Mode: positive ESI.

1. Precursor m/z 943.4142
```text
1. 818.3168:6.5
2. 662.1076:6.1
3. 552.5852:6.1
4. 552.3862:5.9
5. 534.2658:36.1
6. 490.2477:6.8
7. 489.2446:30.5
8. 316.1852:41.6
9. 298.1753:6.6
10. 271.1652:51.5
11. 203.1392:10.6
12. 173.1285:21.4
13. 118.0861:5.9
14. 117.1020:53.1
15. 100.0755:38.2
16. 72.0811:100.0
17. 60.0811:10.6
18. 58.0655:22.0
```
Low-mass fragments fit 118.0861 C5H12NO2+, 117.1020 C5H13N2O+, 72.0811 C4H10N+, 60.0811 C3H10N+, 58.0655 C3H8N+. It comes off at 1.8 min.

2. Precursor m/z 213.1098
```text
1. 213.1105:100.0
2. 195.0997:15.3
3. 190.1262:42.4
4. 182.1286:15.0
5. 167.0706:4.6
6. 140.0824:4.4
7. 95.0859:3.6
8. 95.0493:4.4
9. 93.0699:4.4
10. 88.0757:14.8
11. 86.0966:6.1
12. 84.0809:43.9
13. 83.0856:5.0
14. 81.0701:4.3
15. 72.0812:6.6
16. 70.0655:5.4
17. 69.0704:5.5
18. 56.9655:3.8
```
Neutral losses: H2O to 195.0997. Low-mass fragments fit 88.0757 C4H10NO+, 84.0809 C5H10N+, 83.0856 C6H11+, 72.0812 C4H10N+, 70.0655 C4H8N+, 69.0704 C5H9+. It comes off at 1.7 min.

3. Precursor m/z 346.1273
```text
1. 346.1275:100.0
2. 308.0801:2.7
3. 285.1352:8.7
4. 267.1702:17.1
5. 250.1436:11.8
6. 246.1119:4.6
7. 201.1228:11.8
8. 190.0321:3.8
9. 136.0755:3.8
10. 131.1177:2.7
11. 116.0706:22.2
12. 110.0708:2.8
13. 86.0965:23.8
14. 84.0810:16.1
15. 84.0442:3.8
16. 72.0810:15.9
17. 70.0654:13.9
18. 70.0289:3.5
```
Best ion formula, uncertain: C18H20NO6+. This scan alone may not settle the call. It comes off at 1.0 min.
Peak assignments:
  346.1275 = C18H20NO6+ precursor
  285.1352 = C17H19NO3+•
  246.1119 = C14H16NO3+
  136.0755 = C8H10NO+
  116.0706 = C5H10NO2+
  86.0965 = C5H12N+
  84.0810 = C5H10N+
  84.0442 = C4H6NO+
  72.0810 = C4H10N+
  70.0654 = C4H8N+
  70.0289 = C3H4NO+

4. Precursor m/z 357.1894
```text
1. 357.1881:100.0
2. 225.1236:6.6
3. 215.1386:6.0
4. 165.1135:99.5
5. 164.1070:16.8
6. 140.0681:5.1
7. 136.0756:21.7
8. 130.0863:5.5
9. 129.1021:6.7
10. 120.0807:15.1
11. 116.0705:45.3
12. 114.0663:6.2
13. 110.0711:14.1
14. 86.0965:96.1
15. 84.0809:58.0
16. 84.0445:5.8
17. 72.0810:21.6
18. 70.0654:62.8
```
Low-mass fragments fit 120.0807 C8H10N+, 116.0705 C5H10NO2+, 86.0965 C5H12N+, 84.0809 C5H10N+, 84.0445 C4H6NO+, 72.0810 C4H10N+, 70.0654 C4H8N+. It comes off at 2.0 min.

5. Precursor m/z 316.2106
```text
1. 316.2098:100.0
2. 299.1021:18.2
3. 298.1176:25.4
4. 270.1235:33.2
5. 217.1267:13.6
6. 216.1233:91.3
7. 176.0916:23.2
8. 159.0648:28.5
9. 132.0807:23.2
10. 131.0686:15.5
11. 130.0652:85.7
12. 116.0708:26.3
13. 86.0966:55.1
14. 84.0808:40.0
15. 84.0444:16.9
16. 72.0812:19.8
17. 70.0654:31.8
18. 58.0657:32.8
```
C16H30NO5+; most likely C16H29NO5 as [M+H]+. No structure assigned. This scan alone may not settle the call. It comes off at 1.5 min.
Possible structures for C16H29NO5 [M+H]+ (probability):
  COC(=O)CCC(=O)OCCN1C(C)(C)CC(O)CC1(C)C 27%
  C=C(CC(=O)OC)OOCCN1C(C)(C)CC(O)CC1(C)C 19%
  COC(=O)CCC(=O)OCCN1C(C)(C)CCC(O)C1(C)C 6%
  something else 48%
Peak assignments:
  316.2098 = C16H30NO5+ precursor
  216.1233 = C10H18NO4+
  176.0916 = C7H14NO4+
  159.0648 = C7H11O4+
  132.0807 = C9H10N+
  130.0652 = C9H8N+
  116.0708 = C5H10NO2+
  86.0966 = C5H12N+
  84.0808 = C5H10N+
  84.0444 = C4H6NO+
  72.0812 = C4H10N+
  70.0654 = C4H8N+
  58.0657 = C3H8N+

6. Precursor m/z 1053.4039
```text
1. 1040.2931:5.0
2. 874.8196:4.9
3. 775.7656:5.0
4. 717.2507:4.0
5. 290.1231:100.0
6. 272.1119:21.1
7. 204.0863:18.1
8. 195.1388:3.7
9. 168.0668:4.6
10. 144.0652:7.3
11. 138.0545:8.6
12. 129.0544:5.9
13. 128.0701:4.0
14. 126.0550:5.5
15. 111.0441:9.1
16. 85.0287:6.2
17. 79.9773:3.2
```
Low-mass fragments fit 144.0652 C6H10NO3+, 85.0287 C4H5O2+. It comes off at 1.0 min.

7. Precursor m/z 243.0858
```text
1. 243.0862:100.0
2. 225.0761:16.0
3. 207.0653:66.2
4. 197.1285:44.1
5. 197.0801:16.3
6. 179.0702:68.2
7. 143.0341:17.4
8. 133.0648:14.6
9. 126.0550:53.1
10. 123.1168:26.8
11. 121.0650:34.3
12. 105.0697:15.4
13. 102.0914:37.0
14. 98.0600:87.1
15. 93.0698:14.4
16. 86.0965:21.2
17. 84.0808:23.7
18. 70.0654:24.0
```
Neutral losses: H2O to 225.0761, 2 H2O to 207.0653, CH2O2 to 197.0801, CH2O2 + H2O to 179.0702. Low-mass fragments fit 105.0697 C8H9+, 93.0698 C7H9+, 84.0808 C5H10N+, 70.0654 C4H8N+. It comes off at 1.5 min.

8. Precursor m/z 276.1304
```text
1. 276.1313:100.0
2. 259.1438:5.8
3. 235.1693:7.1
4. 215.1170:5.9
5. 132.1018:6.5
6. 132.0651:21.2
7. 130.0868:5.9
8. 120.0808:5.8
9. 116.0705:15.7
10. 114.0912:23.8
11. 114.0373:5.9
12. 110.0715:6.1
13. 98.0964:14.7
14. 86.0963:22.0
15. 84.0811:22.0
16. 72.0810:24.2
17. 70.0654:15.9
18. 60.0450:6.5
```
Low-mass fragments fit 132.0651 C5H10NO3+, 130.0868 C6H12NO2+, 120.0808 C8H10N+, 116.0705 C5H10NO2+, 98.0964 C6H12N+, 86.0963 C5H12N+, 84.0811 C5H10N+, 72.0810 C4H10N+, 70.0654 C4H8N+, 60.0450 C2H6NO+. It comes off at 0.7 min.

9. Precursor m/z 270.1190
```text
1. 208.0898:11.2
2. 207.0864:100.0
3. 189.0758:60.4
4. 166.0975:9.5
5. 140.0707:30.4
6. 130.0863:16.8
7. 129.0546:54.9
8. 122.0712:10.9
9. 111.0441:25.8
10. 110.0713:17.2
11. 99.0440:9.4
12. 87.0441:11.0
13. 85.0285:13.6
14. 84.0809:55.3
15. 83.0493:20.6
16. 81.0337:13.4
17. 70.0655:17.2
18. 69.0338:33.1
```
Low-mass fragments fit 87.0441 C4H7O2+, 70.0655 C4H8N+, 69.0338 C4H5O+. Ranked ion formulas (unconfirmed): C9H20NO8+ (85% of fragment height). It comes off at 0.3 min.

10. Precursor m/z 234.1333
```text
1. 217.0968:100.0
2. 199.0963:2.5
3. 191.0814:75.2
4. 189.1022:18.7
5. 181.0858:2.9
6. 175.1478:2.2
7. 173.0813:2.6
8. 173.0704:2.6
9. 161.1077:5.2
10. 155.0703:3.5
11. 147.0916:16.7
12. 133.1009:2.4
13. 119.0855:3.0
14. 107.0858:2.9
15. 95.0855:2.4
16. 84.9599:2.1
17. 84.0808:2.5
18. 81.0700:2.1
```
Best ion formula, uncertain: C10H20NO5+. This scan alone may not settle the call. Some main peaks are unassigned, so the spectrum may be mixed. It comes off at 2.4 min.

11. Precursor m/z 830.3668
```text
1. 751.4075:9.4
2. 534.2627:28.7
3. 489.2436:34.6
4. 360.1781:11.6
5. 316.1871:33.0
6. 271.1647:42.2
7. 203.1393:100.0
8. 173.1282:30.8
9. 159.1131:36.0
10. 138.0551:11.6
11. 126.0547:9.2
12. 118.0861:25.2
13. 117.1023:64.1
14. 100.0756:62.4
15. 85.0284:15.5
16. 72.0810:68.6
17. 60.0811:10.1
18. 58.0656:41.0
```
Low-mass fragments fit 118.0861 C5H12NO2+, 117.1023 C5H13N2O+, 85.0284 C4H5O2+, 72.0810 C4H10N+, 60.0811 C3H10N+, 58.0656 C3H8N+. It comes off at 0.6 min.

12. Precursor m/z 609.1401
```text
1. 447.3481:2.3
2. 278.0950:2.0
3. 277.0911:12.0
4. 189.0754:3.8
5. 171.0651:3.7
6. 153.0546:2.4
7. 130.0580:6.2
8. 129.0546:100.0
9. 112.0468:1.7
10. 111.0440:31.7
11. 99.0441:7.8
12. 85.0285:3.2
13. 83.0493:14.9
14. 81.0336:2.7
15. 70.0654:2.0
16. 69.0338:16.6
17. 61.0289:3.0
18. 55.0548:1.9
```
Low-mass fragments fit 69.0338 C4H5O+. Ranked ion formulas (unconfirmed): C22H29N2O18+ (90% of fragment height). It comes off at 0.5 min.

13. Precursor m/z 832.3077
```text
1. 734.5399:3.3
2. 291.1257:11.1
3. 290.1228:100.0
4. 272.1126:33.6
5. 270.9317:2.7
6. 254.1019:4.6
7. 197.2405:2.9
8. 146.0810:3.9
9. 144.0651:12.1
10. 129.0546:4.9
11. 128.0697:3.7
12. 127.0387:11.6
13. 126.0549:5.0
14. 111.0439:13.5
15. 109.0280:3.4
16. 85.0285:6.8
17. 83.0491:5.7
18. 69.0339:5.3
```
Low-mass fragments fit 144.0651 C6H10NO3+, 85.0285 C4H5O2+, 69.0339 C4H5O+. It comes off at 1.4 min.

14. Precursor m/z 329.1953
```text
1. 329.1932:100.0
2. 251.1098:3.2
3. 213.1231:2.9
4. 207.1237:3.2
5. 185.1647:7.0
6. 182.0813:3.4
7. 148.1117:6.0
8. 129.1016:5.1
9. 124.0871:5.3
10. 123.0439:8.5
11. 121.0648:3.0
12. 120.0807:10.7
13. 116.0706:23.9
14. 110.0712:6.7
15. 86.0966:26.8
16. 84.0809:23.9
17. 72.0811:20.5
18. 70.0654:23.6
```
Low-mass fragments fit 148.1117 C10H14N+, 120.0807 C8H10N+, 116.0706 C5H10NO2+, 86.0966 C5H12N+, 84.0809 C5H10N+, 72.0811 C4H10N+, 70.0654 C4H8N+. It comes off at 1.9 min.

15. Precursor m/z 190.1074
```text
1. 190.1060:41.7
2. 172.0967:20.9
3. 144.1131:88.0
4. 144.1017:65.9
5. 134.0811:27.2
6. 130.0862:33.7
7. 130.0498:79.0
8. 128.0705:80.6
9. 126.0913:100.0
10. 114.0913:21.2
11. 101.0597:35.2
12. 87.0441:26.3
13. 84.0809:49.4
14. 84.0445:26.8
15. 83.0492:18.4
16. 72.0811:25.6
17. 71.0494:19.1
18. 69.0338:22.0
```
The ion is C8H16NO4+. This scan alone may not settle the call. It comes off at 0.3 min.
Peak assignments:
  190.1060 = C8H16NO4+ precursor
  172.0967 = C8H14NO3+
  144.1017 = C7H14NO2+
  134.0811 = C5H12NO3+
  130.0862 = C6H12NO2+
  130.0498 = C5H8NO3+
  128.0705 = C6H10NO2+
  126.0913 = C7H12NO+
  114.0913 = C6H12NO+
  101.0597 = C5H9O2+
  87.0441 = C4H7O2+
  84.0809 = C5H10N+
  84.0445 = C4H6NO+
  83.0492 = C5H7O+
  72.0811 = C4H10N+
  71.0494 = C4H7O+
  69.0338 = C4H5O+

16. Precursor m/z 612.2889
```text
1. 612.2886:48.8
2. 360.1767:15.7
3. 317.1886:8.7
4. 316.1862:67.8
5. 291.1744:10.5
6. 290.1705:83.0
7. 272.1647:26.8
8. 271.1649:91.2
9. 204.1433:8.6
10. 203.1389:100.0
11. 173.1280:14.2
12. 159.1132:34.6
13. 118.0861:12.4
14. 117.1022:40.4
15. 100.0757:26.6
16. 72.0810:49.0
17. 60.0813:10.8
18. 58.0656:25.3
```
Low-mass fragments fit 118.0861 C5H12NO2+, 117.1022 C5H13N2O+, 72.0810 C4H10N+, 60.0813 C3H10N+, 58.0656 C3H8N+. It comes off at 0.6 min.

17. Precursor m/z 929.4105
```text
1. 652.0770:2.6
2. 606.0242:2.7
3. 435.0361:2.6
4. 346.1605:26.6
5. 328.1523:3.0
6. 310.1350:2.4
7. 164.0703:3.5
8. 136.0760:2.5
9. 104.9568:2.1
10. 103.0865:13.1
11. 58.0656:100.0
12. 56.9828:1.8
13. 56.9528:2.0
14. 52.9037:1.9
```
Low-mass fragments fit 103.0865 C4H11N2O+, 58.0656 C3H8N+. It comes off at 1.8 min.

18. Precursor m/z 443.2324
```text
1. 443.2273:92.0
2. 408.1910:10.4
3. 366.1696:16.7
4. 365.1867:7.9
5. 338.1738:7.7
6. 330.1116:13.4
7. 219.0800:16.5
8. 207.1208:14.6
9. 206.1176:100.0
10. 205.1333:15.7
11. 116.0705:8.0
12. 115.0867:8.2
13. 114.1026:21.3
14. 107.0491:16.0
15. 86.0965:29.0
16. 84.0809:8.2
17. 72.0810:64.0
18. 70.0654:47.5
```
Low-mass fragments fit 116.0705 C5H10NO2+, 115.0867 C5H11N2O+, 86.0965 C5H12N+, 84.0809 C5H10N+, 72.0810 C4H10N+, 70.0654 C4H8N+. It comes off at 2.2 min.

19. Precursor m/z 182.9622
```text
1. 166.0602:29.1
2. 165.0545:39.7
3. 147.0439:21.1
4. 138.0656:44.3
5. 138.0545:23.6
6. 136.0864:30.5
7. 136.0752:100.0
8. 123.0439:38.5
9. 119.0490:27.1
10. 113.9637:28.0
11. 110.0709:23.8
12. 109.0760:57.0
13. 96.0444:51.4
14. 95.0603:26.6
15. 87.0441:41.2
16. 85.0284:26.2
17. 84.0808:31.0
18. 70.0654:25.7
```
Not annotated. It comes off at 0.3 min.

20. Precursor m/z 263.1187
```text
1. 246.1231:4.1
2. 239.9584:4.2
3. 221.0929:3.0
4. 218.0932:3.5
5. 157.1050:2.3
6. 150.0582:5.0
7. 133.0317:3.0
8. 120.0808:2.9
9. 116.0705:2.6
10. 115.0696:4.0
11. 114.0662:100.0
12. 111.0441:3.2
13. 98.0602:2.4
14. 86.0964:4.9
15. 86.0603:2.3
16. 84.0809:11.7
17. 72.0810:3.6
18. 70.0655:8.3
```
Tentatively CSCCC(NC(=O)CN(C)C(=N)N)C(=O)O or a related isomer (C9H18N4O3S, [M+H]+). This scan alone may not settle the call. It comes off at 0.5 min.
Possible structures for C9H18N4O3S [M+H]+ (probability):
  CSCCC(NC(=O)CN(C)C(=N)N)C(=O)O 62%
  something else 38%
Peak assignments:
  150.0582 = C5H12NO2S+
  114.0662 = C4H8N3O+
  86.0964 = C5H12N+
  84.0809 = C5H10N+
  70.0655 = C4H8N+

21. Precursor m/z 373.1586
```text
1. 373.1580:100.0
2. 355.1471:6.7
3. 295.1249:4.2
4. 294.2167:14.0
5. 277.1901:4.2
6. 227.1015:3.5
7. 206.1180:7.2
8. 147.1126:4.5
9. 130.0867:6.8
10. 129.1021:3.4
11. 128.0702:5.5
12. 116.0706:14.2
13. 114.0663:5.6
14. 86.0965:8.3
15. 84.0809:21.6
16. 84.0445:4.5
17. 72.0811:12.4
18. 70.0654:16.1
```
C14H26N2NaO8+; most likely C14H26N2O8 as [M+Na]+. No structure assigned. Another ion of the same compound would help confirm this. It comes off at 0.5 min.
Peak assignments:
  373.1580 = C14H26N2NaO8+ precursor
  355.1471 = C14H24N2NaO7+
  295.1249 = C12H20N2NaO5+
  206.1180 = C12H16NO2+
  147.1126 = C6H15N2O2+
  130.0867 = C6H12NO2+
  129.1021 = C6H13N2O+
  128.0702 = C6H10NO2+
  116.0706 = C5H10NO2+
  86.0965 = C5H12N+
  84.0809 = C5H10N+
  84.0445 = C4H6NO+
  72.0811 = C4H10N+
  70.0654 = C4H8N+

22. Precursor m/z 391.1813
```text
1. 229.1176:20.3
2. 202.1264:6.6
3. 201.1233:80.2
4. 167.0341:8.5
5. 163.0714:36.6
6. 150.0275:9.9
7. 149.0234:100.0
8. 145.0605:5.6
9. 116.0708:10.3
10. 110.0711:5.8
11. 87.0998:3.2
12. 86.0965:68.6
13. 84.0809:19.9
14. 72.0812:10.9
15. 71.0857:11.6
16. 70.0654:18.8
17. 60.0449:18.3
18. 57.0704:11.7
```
C15H27N4O8+; most likely C15H26N4O8 as [M+H]+. No structure assigned. Class: Polypeptides. This scan alone may not settle the call. It comes off at 0.6 min.
Possible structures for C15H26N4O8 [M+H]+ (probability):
  CC(C)C(NC(=O)C(CC(=O)O)NC(=O)CN)C(=O)NC(C(=O)O)C(C)O (in silico) 12%
  something else 88%
Peak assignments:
  229.1176 = C10H17N2O4+
  201.1233 = C9H17N2O3+
  163.0714 = C5H11N2O4+
  149.0234 = C8H5O3+
  145.0605 = C5H9N2O3+
  116.0708 = C5H10NO2+
  110.0711 = C5H8N3+
  86.0965 = C5H12N+
  84.0809 = C5H10N+
  72.0812 = C4H10N+
  71.0857 = C5H11+
  70.0654 = C4H8N+
  60.0449 = C2H6NO+
  57.0704 = C4H9+

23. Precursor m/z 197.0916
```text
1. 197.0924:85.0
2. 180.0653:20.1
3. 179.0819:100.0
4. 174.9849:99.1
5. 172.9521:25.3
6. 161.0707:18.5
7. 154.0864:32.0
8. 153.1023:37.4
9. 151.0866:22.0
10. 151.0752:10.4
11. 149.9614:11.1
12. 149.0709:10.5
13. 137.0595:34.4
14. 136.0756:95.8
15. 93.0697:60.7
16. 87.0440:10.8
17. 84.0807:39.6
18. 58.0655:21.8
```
C9H13N2O3+; most likely C9H12N2O3 as [M+H]+. No structure assigned. It comes off at 0.9 min.
Peak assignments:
  197.0924 = C9H13N2O3+ precursor
  180.0653 = C9H10NO3+
  179.0819 = C9H11N2O2+
  161.0707 = C9H9N2O+
  154.0864 = C8H12NO2+
  153.1023 = C8H13N2O+
  151.0866 = C8H11N2O+
  149.0709 = C8H9N2O+
  137.0595 = C8H9O2+
  136.0756 = C8H10NO+
  93.0697 = C7H9+
  87.0440 = C4H7O2+
  84.0807 = C5H10N+
  58.0655 = C3H8N+

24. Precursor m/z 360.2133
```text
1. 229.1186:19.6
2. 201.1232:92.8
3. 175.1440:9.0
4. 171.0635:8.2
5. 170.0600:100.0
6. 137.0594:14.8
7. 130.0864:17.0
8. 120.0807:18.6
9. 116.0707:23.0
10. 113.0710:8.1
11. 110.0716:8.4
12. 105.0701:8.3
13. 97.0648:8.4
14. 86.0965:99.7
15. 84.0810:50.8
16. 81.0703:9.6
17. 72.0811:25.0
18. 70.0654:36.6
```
Tentatively Leu-Asp-Ile, CCC(C)C(NC(=O)C(CC(=O)O)NC(=O)C(N)CC(C)C)C(=O)O or a related isomer (C16H29N3O6, [M+H]+). It comes off at 2.4 min.
Peak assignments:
  229.1186 = C10H17N2O4+
  201.1232 = C9H17N2O3+
  175.1440 = C8H19N2O2+
  170.0600 = C11H8NO+
  137.0594 = C8H9O2+
  130.0864 = C6H12NO2+
  120.0807 = C8H10N+
  116.0707 = C5H10NO2+
  113.0710 = C5H9N2O+
  110.0716 = C5H8N3+
  105.0701 = C8H9+
  97.0648 = C6H9O+
  86.0965 = C5H12N+
  84.0810 = C5H10N+
  81.0703 = C6H9+
  72.0811 = C4H10N+
  70.0654 = C4H8N+

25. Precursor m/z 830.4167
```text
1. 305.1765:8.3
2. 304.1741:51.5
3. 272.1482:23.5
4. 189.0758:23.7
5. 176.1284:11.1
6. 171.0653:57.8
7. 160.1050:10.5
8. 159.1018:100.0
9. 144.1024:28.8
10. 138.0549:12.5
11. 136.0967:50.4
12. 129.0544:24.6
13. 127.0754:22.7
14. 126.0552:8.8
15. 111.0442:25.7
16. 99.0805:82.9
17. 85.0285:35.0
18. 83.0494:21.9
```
Best ion formula, uncertain: C40H64NO17+. It comes off at 1.7 min.
Peak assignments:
  304.1741 = C14H26NO6+
  272.1482 = C13H22NO5+
  189.0758 = C8H13O5+
  176.1284 = C8H18NO3+
  171.0653 = C8H11O4+
  159.1018 = C8H15O3+
  129.0544 = C6H9O3+
  127.0754 = C7H11O2+
  111.0442 = C6H7O2+
  99.0805 = C6H11O+
  85.0285 = C4H5O2+
  83.0494 = C5H7O+

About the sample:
Sample origin: Mus musculus
Instrument: Q Exactive
Preparation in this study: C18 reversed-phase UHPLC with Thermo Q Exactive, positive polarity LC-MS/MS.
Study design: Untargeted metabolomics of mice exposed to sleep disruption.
This injection: treatment: sleep disruption (group not specified); method: C18 reversed-phase UHPLC, positive mode, Q Exactive; strain: C57BL/6N
Dataset: ONR MouseStudy
MassIVE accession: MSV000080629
